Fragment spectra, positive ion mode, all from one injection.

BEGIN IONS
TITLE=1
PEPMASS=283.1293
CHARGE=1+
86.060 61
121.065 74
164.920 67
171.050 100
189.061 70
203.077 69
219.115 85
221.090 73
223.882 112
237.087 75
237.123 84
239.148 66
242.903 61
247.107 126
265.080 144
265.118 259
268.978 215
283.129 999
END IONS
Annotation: Ion formula probably C13H19N2O5+. This scan alone may not settle the call. RT 65 s.

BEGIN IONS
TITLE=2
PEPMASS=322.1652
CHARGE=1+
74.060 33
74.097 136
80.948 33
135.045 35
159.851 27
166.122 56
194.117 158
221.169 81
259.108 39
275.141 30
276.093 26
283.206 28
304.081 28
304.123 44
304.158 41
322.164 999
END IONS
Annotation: Ion formula probably C17H24NO5+. This scan alone may not settle the call. RT 64 s.
Peaks: 74.060 C3H8NO+ | 74.097 C4H12N+ | 135.045 C8H7O2+ (C9H17NO3 lost) | 166.122 C10H16NO+ (C7H8O4 lost) | 194.117 C11H16NO2+ (C6H8O3 lost) | 322.164 C17H24NO5+ (precursor)

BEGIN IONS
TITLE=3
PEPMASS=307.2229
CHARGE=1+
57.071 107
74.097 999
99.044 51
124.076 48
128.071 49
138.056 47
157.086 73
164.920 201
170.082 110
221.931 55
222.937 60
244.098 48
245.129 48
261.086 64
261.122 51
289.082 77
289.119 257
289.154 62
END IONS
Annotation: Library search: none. Formula: undetermined. Low-mass fragments fit 99.044 C5H7O2+, 74.097 C4H12N+. RT 63 s.

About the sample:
Source given for the study: environmental samples
Mass spectrometer: Q Exactive
Method: LC-MS/MS positive mode, Q Exactive
Setting: shipboard incubation experiment
Material: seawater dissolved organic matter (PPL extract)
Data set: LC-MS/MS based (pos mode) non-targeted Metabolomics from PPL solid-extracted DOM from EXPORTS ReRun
